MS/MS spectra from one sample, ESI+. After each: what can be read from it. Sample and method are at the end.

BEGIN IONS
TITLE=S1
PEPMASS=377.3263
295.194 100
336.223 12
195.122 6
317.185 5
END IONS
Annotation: Tentative composition C21H45O5+. This ion alone may not settle the call. Observed at 132 s.

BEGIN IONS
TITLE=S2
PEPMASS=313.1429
149.023 100 C8H5O3+
295.194 93
91.055 79 C7H7+
313.144 67 C19H21O4+ (precursor)
205.089 17
296.223 13
239.071 6 C15H11O3+
121.028 4 C7H5O2+
END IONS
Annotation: Likely Benzyl butyl phthalate, CCCCOC(=O)c1ccccc1C(=O)OCc1ccccc1 or a close isomer (C19H20O4, [M+H]+). A better scan would help confirm this. Observed at 135 s.
Structure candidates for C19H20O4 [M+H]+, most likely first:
  Benzyl butyl phthalate, CCCCOC(=O)c1ccccc1C(=O)OCc1ccccc1 83%
  not listed 17%

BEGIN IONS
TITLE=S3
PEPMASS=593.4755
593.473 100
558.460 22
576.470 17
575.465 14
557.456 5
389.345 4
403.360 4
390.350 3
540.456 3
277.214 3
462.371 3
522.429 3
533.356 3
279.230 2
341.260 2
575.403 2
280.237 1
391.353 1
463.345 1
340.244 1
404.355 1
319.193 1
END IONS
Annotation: Precursor loses H2O to 575.465, 2 H2O to 557.456. Observed at 136 s.

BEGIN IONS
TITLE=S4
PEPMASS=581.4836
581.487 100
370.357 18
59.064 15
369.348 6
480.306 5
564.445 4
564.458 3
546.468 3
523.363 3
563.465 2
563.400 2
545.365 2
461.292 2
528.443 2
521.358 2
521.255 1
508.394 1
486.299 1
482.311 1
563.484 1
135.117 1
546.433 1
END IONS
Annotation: Precursor loses NH3 to 564.458. Low-mass fragments fit 135.117 C10H15+. Observed at 138 s.

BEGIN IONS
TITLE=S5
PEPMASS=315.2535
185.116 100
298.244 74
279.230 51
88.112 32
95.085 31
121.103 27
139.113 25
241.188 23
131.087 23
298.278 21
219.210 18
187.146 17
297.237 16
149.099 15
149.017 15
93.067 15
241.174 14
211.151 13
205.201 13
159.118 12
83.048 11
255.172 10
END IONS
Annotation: Low-mass fragments fit 88.112 C5H14N+. Observed at 143 s.

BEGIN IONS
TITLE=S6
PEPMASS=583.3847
219.174 100 C15H23O+
583.385 60 C33H51N4O5+ (precursor)
525.374 11
END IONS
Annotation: Tentative composition C33H51N4O5+. Observed at 144 s.
Structure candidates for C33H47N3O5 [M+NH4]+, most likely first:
  CC(C)(C)c1cc(Cn2c(=O)[nH]c(=O)n(Cc3cc(C(C)(C)C)c(O)c(C(C)(C)C)c3)c2=O)cc(C(C)(C)C)c1O 46%
  not listed 54%

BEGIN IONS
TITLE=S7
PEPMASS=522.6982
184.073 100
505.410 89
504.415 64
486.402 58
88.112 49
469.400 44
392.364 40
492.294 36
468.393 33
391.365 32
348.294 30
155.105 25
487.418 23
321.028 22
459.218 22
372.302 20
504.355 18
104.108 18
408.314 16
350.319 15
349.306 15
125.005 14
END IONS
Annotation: Low-mass fragments fit 104.108 C5H14NO+, 88.112 C5H14N+. Commonly read as 104.108 (choline), though other structures fit. Observed at 148 s.

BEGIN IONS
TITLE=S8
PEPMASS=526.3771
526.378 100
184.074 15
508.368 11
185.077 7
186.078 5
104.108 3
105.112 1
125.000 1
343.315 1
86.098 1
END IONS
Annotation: Tentative composition C26H55NO7P+. What was isolated is the M+2 isotope of that ion. Observed at 148 s.

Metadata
Organism: Homo sapiens
Clinical group: Sudden Infant Death Syndrome
Method: positive mode
Material: postmortem serum
Data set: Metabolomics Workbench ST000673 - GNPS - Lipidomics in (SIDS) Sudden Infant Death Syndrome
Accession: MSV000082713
